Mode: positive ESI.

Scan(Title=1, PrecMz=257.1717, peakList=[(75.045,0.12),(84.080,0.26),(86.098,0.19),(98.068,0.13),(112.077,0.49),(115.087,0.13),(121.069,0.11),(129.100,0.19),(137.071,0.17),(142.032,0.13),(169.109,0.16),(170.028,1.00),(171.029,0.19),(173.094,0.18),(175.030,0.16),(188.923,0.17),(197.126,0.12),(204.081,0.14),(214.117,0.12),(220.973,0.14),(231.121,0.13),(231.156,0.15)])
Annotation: Low-mass fragments fit 84.080 C5H10N+, 75.045 C3H7O2+. Possible markers: 84.080 (lysine or pipecolate immonium). No formula scored well. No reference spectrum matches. tR 1.5 min.

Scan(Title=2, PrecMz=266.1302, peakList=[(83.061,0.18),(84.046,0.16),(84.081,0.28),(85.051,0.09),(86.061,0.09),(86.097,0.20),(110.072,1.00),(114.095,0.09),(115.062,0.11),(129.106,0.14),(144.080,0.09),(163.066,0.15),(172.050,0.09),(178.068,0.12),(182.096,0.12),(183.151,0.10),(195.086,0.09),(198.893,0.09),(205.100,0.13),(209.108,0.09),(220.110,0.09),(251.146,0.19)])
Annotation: Low-mass fragments fit 86.097 C5H12N+, 86.061 C4H8NO+, 84.081 C5H10N+, 84.046 C4H6NO+, 83.061 C4H7N2+. Possible markers: 86.097 (leucine or isoleucine immonium), 84.081 (lysine or pipecolate immonium), 84.046 (glutamate or glutamine fragment). Tentative formulas, best first: C16H16N3O+ (score 0.09, explains 47%). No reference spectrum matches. tR 1.7 min.

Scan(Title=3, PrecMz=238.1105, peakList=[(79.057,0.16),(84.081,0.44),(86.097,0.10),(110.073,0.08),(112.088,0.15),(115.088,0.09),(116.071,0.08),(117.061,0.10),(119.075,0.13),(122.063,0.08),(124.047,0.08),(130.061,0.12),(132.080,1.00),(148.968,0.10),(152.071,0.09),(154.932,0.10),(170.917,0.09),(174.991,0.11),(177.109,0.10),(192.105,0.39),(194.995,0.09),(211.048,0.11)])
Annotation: Neutral losses: CH2O2 to 192.105. Low-mass fragments fit 116.071 C5H10NO2+, 86.097 C5H12N+, 84.081 C5H10N+. Possible markers: 84.081 (lysine or pipecolate immonium). No formula scored well. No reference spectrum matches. tR 2.2 min.

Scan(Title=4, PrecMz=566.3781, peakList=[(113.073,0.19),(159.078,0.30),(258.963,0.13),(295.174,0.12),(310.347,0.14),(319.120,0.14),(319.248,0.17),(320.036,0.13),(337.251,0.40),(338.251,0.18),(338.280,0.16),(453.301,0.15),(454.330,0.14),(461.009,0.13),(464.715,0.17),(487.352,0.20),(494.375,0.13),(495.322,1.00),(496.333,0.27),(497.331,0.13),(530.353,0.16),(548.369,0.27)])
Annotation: Neutral losses: H2O to 548.369. [M+H]+ of C30H51N3O7; a weak lead is Citrulline-CA, CC(CCC(=O)NC(CCCNC(N)=O)C(=O)O)C1CCC2C3C(O)CC4CC(O)CCC4(C)C3CC(O)C12C or something close to it. tR 3.9 min.
Ranked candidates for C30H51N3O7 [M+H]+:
0.47 Citrulline-CA, CC(CCC(=O)NC(CCCNC(N)=O)C(=O)O)C1CCC2C3C(O)CC4CC(O)CCC4(C)C3CC(O)C12C
0.53 other

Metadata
Sample origin: Enterococcus faecium
MS platform: maXis
Strain: Enterococcus faecium 513
Medium: fecal culture medium with bile salts
Extract: methanol
Material: bacterial culture
Method: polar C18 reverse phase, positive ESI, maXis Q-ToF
Time: 72 h anaerobic incubation
Dataset: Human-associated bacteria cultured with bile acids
